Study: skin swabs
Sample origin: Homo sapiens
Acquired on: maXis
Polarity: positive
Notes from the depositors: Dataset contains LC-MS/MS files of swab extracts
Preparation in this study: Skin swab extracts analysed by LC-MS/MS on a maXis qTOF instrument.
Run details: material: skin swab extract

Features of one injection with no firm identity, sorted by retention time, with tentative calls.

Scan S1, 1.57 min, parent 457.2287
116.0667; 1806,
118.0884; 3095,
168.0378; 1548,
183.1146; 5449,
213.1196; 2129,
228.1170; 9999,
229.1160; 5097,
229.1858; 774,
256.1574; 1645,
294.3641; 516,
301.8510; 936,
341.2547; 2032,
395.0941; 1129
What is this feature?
Ion C20H33N4O8+, likely [2M+H]+ of C10H16N2O4; structure open. Another ion of the same compound would help confirm this. Confidence 0.78.
Peaks: 341.2547 = C17H33N4O3+ loss of C3O5 | 228.1170 = C6H18N3O6+ | 213.1196 = C5H17N4O5+

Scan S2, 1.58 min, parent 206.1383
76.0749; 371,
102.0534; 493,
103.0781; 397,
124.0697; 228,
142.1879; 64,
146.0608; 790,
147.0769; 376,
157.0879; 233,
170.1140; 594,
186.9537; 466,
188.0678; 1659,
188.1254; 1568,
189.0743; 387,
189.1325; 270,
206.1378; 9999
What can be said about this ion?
Tentative composition C9H20NO4+.

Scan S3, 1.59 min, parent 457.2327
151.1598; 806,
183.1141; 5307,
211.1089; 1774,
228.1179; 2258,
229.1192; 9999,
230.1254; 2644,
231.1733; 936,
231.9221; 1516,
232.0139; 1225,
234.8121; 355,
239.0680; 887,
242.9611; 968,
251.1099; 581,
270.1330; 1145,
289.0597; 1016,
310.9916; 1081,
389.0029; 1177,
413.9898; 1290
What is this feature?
Tentative composition C20H33N4O8+. Another ion of the same compound would help confirm this. Confidence 0.56.
Peaks: 270.1330 = C13H20NO5+ loss of C7H13N3O3 | 251.1099 = C10H19O7+ | 231.1733 = C16H23O+ | 229.1192 = C10H17N2O4+ | 228.1179 = C6H18N3O6+ | 211.1089 = C10H15N2O3+ | 183.1141 = C9H15N2O2+

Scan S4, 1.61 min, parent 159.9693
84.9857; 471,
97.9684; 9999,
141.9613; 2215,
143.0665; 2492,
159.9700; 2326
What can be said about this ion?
Tentative composition C4H2NO4S+. A better scan would help confirm this. Confidence 0.80.
Peaks: 159.9700 = precursor | 97.9684 = C3NOS+ loss of CH2O3

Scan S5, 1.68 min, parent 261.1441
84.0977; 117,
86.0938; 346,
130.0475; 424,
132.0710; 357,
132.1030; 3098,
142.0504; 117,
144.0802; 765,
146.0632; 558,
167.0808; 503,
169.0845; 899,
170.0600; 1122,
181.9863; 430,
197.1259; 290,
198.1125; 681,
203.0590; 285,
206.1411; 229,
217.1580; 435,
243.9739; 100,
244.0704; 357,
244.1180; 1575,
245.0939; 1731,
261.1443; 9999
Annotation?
[M+H]+ of C11H20N2O5; a weak lead is gamma-Glutamylleucine, CC(C)CC(NC(=O)CCC(N)C(=O)O)C(=O)O or something close to it. Likely class: Carboxylic acids and derivatives. Confidence 0.51.
Ranked candidates for C11H20N2O5 [M+H]+: gamma-Glutamylleucine, CC(C)CC(NC(=O)CCC(N)C(=O)O)C(=O)O: 26% | gamma-Glu-Ile, CCC(C)C(NC(=O)CCC(N)C(=O)O)C(=O)O: 20% | 2-[[(4S)-4-amino-4-carboxybutanoyl]amino]hexanoic acid, CCCCC(NC(=O)CCC(N)C(=O)O)C(=O)O: 6% | something else: 48%
Peaks: 261.1443 = precursor | 244.1180 = C11H18NO5+ loss of NH3 | 198.1125 = C10H16NO3+ loss of CH5NO2 | 197.1259 = C10H17N2O2+ loss of CH2O2 + H2O | 169.0845 = C9H13O3+ loss of C2H8N2O2 | 167.0808 = C8H11N2O2+ loss of C3H10O3 | 144.0802 = C10H10N+ loss of CH11NO5 | 132.1030 = C6H14NO2+ loss of C5H7NO3

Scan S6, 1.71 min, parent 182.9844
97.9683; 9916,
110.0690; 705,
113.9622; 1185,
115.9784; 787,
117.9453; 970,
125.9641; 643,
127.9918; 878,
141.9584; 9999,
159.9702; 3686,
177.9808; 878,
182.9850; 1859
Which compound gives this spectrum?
Reads as inorganic or metal-containing ion. Confidence 0.80.

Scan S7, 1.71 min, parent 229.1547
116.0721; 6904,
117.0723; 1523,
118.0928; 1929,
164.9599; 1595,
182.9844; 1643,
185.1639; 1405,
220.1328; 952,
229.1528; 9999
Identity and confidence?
Ion C11H21N2O3+, likely [M+H]+ of C11H20N2O3; structure open. Likely class: Carboxylic acids and derivatives. A better scan would help confirm this. Confidence 0.92.
Peaks: 229.1528 = precursor | 185.1639 = C10H21N2O+ loss of CO2 | 116.0721 = C5H10NO2+ loss of C6H11NO

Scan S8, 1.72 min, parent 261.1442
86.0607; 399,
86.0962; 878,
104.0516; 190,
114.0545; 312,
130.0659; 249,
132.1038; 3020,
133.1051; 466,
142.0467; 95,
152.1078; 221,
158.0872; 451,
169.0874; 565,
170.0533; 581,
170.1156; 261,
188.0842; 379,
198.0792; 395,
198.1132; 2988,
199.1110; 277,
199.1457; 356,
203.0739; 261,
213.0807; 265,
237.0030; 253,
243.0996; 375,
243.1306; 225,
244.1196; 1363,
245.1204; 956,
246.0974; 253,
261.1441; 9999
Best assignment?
Composition C11H21N2O5+; not identified further. Likely class: Carboxylic acids and derivatives. Confidence 0.92.
Peaks: 261.1441 = precursor | 244.1196 = C11H18NO5+ loss of NH3 | 199.1457 = C10H19N2O2+ loss of CH2O3 | 198.1132 = C10H16NO3+ loss of CH5NO2 | 170.1156 = C9H16NO2+ loss of C2H5NO3 | 169.0874 = C9H13O3+ loss of C2H8N2O2 | 152.1078 = C9H14NO+ loss of C2H7NO4 | 130.0659 = C9H8N+ loss of C2H13NO5 | 114.0545 = C5H8NO2+ loss of C6H13NO3 | 86.0962 = C5H12N+ loss of C6H9NO5 | 86.0607 = C4H8NO+ loss of C7H13NO4

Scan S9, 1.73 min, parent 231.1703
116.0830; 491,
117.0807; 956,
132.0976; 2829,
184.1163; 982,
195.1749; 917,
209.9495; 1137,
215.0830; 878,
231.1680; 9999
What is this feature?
Tentative composition C11H23N2O3+. A better scan would help confirm this.

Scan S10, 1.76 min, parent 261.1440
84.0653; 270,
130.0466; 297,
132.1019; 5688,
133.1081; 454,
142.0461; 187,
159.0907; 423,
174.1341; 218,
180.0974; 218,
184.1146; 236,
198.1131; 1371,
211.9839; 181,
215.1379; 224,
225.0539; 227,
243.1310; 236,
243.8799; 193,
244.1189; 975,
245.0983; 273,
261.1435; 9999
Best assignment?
[M+H]+ of C11H20N2O5; a weak lead is gamma-Glutamylleucine, CC(C)CC(NC(=O)CCC(N)C(=O)O)C(=O)O or something close to it. Likely class: Carboxylic acids and derivatives. Confidence 0.64.
Ranked candidates for C11H20N2O5 [M+H]+: gamma-Glutamylleucine, CC(C)CC(NC(=O)CCC(N)C(=O)O)C(=O)O: 64% | gamma-Glu-Ile, CCC(C)C(NC(=O)CCC(N)C(=O)O)C(=O)O: 9% | something else: 27%
Peaks: 261.1435 = precursor | 244.1189 = C11H18NO5+ loss of NH3 | 243.1310 = C11H19N2O4+ loss of H2O | 198.1131 = C10H16NO3+ loss of CH5NO2 | 159.0907 = C10H11N2+ loss of CH10O5 | 132.1019 = C6H14NO2+ loss of C5H7NO3

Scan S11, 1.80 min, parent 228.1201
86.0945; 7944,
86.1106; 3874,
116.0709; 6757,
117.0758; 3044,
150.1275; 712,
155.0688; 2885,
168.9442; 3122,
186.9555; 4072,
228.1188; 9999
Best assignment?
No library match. No confident formula. Low-mass fragments fit 116.0709 C5H10NO2+, 86.0945 C5H12N+.

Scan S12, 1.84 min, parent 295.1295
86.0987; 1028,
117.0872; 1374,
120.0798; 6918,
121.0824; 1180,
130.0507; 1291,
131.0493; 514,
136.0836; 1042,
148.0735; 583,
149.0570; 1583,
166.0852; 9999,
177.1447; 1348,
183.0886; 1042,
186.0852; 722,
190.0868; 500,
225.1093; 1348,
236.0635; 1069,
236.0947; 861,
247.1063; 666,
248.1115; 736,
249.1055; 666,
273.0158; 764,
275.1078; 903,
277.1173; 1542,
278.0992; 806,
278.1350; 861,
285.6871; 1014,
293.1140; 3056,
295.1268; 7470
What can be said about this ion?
Tentatively Glutamylphenylalanine, NC(CCC(=O)NC(Cc1ccccc1)C(=O)O)C(=O)O (C14H18N2O5, [M+H]+). Likely class: Carboxylic acids and derivatives. Confidence 0.58.
Ranked candidates for C14H18N2O5 [M+H]+: Glutamylphenylalanine, NC(CCC(=O)NC(Cc1ccccc1)C(=O)O)C(=O)O: 58% | CC(=O)NC(CO)C(=O)NC(Cc1ccccc1)C(=O)O: 5% | COC(=O)NCCC(=O)NC(Cc1ccccc1)C(=O)O: 4% | something else: 33%
Peaks: 295.1268 = precursor | 278.0992 = C14H16NO5+ loss of NH3 | 277.1173 = C14H17N2O4+ loss of H2O | 247.1063 = C13H15N2O3+ loss of CH4O2 | 225.1093 = C12H17O4+ loss of C2H2N2O | 190.0868 = C11H12NO2+ loss of C3H7NO3 | 166.0852 = C9H12NO2+ loss of C5H7NO3 | 149.0570 = C4H9N2O4+ loss of C10H10O | 131.0493 = C9H7O+ loss of C5H12N2O4 | 130.0507 = C5H8NO3+ loss of C9H11NO2 | 120.0798 = C8H10N+ loss of C6H9NO5

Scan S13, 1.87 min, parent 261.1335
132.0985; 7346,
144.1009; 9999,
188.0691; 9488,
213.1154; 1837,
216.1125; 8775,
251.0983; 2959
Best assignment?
Tentative composition C10H22NaO6+. Another ion of the same compound would help confirm this.

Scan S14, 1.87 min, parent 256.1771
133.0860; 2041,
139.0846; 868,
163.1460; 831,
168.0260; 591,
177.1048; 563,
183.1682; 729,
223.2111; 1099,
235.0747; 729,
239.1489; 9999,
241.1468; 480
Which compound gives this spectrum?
[M+NH4]+ of C10H22O6, probably pentaethylene glycol, OCCOCCOCCOCCOCCO. A better scan would help confirm this. Confidence 0.82.
Ranked candidates for C10H22O6 [M+NH4]+: pentaethylene glycol, OCCOCCOCCOCCOCCO: 82% | something else: 18%
Peaks: 239.1489 = C10H23O6+ loss of NH3 | 133.0860 = C6H13O3+ (piece *CCOCCOCCO)

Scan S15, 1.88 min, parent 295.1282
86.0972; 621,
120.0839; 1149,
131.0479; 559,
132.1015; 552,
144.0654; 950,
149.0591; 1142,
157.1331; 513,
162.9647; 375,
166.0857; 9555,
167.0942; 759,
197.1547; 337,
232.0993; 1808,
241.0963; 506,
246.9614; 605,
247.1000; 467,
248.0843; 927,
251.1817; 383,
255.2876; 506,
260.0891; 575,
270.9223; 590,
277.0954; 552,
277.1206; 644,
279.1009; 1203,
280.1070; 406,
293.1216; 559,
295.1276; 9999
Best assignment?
Tentatively Glutamylphenylalanine, NC(CCC(=O)NC(Cc1ccccc1)C(=O)O)C(=O)O (C14H18N2O5, [M+H]+). Likely class: Carboxylic acids and derivatives. Confidence 0.58.
Ranked candidates for C14H18N2O5 [M+H]+: Glutamylphenylalanine, NC(CCC(=O)NC(Cc1ccccc1)C(=O)O)C(=O)O: 58% | something else: 42%
Peaks: 277.1206 = C14H17N2O4+ loss of H2O | 260.0891 = C14H14NO4+ loss of H2O + NH3 | 241.0963 = C14H13N2O2+ loss of 3 H2O | 166.0857 = C9H12NO2+ loss of C5H7NO3 | 149.0591 = C9H9O2+ loss of C5H10N2O3 | 144.0654 = C6H10NO3+ loss of C8H9NO2 | 132.1015 = C6H14NO2+ loss of C8H5NO3 | 131.0479 = C9H7O+ loss of C5H12N2O4 | 86.0972 = C5H12N+
